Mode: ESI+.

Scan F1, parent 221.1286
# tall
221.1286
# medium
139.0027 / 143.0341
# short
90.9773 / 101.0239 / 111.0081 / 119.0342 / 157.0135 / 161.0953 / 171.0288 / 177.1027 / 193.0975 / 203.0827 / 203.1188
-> Ion formula probably C12H17N2O2+. Eluted at 1.9 min.

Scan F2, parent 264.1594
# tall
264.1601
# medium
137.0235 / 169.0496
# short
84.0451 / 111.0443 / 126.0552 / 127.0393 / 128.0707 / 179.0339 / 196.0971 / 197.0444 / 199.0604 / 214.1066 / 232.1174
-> Ion formula probably C15H22NO3+. Eluted at 2.0 min.

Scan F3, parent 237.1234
# tall
237.1241 [C12H17N2O3+ (precursor)]
# medium
120.0812 [C8H10N+] / 219.1111
# short
136.0760 [C8H10NO+] / 138.1027 / 177.0909 [C11H13O2+ (loss of CH4N2O)] / 178.0863 [C10H12NO2+ (loss of C2H5NO)] / 191.1185 [C11H15N2O+ (loss of CH2O2)] / 192.1022 [C11H14NO2+ (loss of CH3NO)] / 193.0978 [C10H13N2O2+ (loss of C2H4O)] / 205.0971 [C11H13N2O2+ (loss of CH4O)] / 209.1287 [C11H17N2O2+ (loss of CO)] / 219.1550 / 220.0962
-> Likely formula C12H16N2O3 ([M+H]+, ion C12H17N2O3+). Estimated probability 0.84. Eluted at 2.0 min.

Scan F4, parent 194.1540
# tall
194.1540 [C12H20NO+ (precursor)]
# medium
91.0549 [C7H7+] / 147.1169 [C11H15+ (loss of CH5NO)] / 176.1070
# short
105.0705 [C8H9+ (loss of C4H11NO)] / 120.0817 [C8H10N+ (loss of C4H10O)] / 121.0889 [C8H11N+•] / 124.0508 / 134.0969 [C9H12N+ (loss of C3H8O)] / 148.1121 [C10H14N+ (loss of C2H6O)] / 149.0695 / 162.0914 / 166.0863 / 176.0708
-> Likely formula C12H19NO ([M+H]+, ion C12H20NO+). Estimated probability 0.87. Eluted at 2.0 min.

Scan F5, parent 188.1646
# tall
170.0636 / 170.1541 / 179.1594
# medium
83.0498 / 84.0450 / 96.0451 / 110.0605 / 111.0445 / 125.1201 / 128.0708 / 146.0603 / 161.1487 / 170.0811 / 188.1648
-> Likely formula C10H21NO2 ([M+H]+, ion C10H22NO2+). Some main peaks are unassigned, so the spectrum may be mixed. Eluted at 2.0 min.

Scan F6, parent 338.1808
# tall
130.0865 [C6H12NO2+] / 146.0812 [C6H12NO3+] / 160.0971 [C7H14NO3+] / 306.1544
# medium
84.0450 [C4H6NO+] / 87.0447 [C4H7O2+] / 98.0605 [C5H8NO+] / 101.0602 [C5H9O2+] / 104.0713 [C4H10NO2+] / 144.1027 [C7H14NO2+] / 288.1447 [C13H22NO6+ (loss of CH6O2)] / 293.1107 / 293.1513 / 321.1432
-> Likely formula C14H27NO8 ([M+H]+, ion C14H28NO8+). Likely class: Organooxygen compounds. Estimated probability 0.93. Eluted at 2.0 min.

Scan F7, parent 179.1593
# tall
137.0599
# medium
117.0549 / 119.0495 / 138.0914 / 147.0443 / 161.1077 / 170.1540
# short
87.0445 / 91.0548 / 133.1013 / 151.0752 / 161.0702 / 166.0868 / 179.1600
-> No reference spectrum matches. No formula scored well. Eluted at 2.0 min.

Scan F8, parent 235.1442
# tall
235.1460 [C13H19N2O2+ (precursor)]
# medium
136.1123 [C9H14N+ (loss of C4H5NO2)] / 217.0977
# short
83.0499 [C5H7O+] / 111.0447 [C6H7O2+] / 113.0601 [C6H9O2+] / 125.0604 [C7H9O2+] / 158.0607 [C10H8NO+ (loss of C3H11NO)] / 175.0874 [C10H11N2O+ (loss of C3H8O)] / 179.1075 [C11H15O2+ (loss of C2H4N2)] / 191.1188 [C11H15N2O+ (loss of C2H4O)] / 207.1135 [C11H15N2O2+ (loss of C2H4)] / 217.1336 [C13H17N2O+ (loss of H2O)] / 218.0820
-> Likely formula C13H18N2O2 ([M+H]+, ion C13H19N2O2+). Estimated probability 0.71. Eluted at 2.0 min.

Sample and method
Source given for the study: environmental samples
MS platform: Q Exactive
Extract: solid-phase extraction, PPL cartridge
Material: seawater dissolved organic matter
Setting: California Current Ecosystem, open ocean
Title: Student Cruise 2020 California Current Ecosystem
Keywords: DOM, Ocean, CCE
MassIVE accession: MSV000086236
